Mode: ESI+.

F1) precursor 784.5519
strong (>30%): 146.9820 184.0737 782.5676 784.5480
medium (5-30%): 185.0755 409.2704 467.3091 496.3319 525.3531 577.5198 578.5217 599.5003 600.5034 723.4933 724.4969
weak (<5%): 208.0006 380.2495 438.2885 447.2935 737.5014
C43H79NO9P+; most likely C43H78NO9P as [M+H]+. No structure assigned. Likely class: Glycerophospholipids. RT 12.1 min.
Peak assignments: 784.5480 precursor; 723.4933 C41H72O8P+ loss of C2H7NO; 600.5034 C38H66NO4+ loss of C5H13O5P; 577.5198 C37H69O4+; 525.3531 C26H54O8P+; 438.2885 C24H40NO6+; 409.2704 C20H42O6P+; 208.0006 C5H7NO6P+; 184.0737 C5H15NO4P+

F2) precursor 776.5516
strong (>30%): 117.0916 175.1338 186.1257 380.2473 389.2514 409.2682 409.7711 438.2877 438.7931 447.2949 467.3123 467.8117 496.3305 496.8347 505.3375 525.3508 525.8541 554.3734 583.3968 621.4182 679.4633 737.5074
No confident formula. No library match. RT 11.7 min.

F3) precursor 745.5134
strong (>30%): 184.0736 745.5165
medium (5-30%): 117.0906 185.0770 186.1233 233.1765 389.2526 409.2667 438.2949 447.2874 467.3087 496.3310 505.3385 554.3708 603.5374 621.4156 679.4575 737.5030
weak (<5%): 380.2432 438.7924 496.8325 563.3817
A weak lead: PS O-33:4, C39H70NO9P, [M+NH4]+. RT 10.4 min.
Peak assignments: 745.5165 precursor; 621.4156 C32H62O9P+ loss of C7H12N2; 563.3817 C28H56N2O7P+ loss of C11H18O2; 447.2874 C23H44O6P+; 380.2432 C21H34NO5+; 233.1765 C12H25O4+; 184.0736 C5H15NO4P+; 117.0906 C6H13O2+

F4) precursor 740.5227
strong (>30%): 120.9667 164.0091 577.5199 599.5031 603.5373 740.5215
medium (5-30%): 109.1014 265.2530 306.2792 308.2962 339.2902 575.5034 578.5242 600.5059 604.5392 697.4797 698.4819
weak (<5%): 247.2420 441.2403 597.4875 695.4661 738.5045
A weak lead: PE 36:4, C41H74NO8P, [M+H]+. A better scan would help confirm this. RT 12.2 min.
Peak assignments: 740.5215 precursor; 698.4819 C38H69NO8P+ loss of C3H6; 697.4797 C39H70O8P+ loss of C2H5N; 695.4661 C39H68O8P+ loss of C2H7N; 603.5373 C39H71O4+ loss of C2H4NO4P; 599.5031 C39H67O4+ loss of C2H8NO4P; 577.5199 C37H69O4+ loss of C4H6NO4P; 575.5034 C37H67O4+ loss of C4H8NO4P; 441.2403 C23H38O6P+; 339.2902 C21H39O3+; 308.2962 C20H38NO+; 306.2792 C20H36NO+; 265.2530 C18H33O+; 247.2420 C18H31+; 109.1014 C8H13+

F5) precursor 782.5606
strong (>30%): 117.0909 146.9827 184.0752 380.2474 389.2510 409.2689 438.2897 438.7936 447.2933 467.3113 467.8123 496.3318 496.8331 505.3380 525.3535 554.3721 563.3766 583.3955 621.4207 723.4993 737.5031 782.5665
Losses from the precursor: C2H7N to 737.5031. No confident formula. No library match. RT 11.5 min.

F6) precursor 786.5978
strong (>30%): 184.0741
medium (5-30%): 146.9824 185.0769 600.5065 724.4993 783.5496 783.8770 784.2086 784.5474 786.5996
Best ion formula, uncertain: C44H85NO8P+. A better scan would help confirm this. RT 12.1 min.
Peak assignments: 786.5996 precursor; 184.0741 C5H15NO4P+

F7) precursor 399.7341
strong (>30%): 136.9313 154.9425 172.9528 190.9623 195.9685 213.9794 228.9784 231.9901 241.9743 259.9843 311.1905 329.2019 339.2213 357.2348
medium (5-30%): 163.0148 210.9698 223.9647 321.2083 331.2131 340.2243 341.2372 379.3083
No confident formula. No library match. RT 12.2 min.

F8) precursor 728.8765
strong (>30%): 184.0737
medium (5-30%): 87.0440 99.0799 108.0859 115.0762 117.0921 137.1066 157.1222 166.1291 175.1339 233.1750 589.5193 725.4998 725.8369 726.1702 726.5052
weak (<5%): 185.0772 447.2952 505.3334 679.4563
By mass alone: 117.0921 C6H13O2+, 115.0762 C6H11O2+, 87.0440 C4H7O2+. No confident formula. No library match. RT 10.2 min.

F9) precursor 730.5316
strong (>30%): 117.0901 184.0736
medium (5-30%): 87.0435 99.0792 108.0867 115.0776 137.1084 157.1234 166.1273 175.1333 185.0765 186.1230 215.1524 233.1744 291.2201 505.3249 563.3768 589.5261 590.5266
By mass alone: 157.1234 C9H17O2+, 137.1084 C8H13N2+, 87.0435 C4H7O2+. No confident formula. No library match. RT 10.4 min.

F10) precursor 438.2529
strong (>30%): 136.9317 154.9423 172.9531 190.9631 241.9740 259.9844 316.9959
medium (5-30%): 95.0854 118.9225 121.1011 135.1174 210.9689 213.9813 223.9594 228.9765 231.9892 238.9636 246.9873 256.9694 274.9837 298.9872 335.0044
By mass alone: 135.1174 C10H15+, 121.1011 C9H13+, 95.0854 C7H11+. No confident formula. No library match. RT 12.3 min.

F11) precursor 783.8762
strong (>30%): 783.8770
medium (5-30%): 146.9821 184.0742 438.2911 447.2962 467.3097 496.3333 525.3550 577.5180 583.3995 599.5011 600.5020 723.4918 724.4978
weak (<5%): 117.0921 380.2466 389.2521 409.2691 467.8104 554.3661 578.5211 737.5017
By mass alone: 117.0921 C6H13O2+. No confident formula. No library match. RT 12.0 min.

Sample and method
Source given for the study: food metagenome
Mass spectrometer: maXis
Preparation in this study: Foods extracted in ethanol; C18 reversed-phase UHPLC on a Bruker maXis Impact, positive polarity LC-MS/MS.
Dose: 1x dilution
Extract: ethanol
Method: C18 RP-UHPLC, positive mode, maXis Impact
Material: food
Project: FOOD Project - Plate 1
Repository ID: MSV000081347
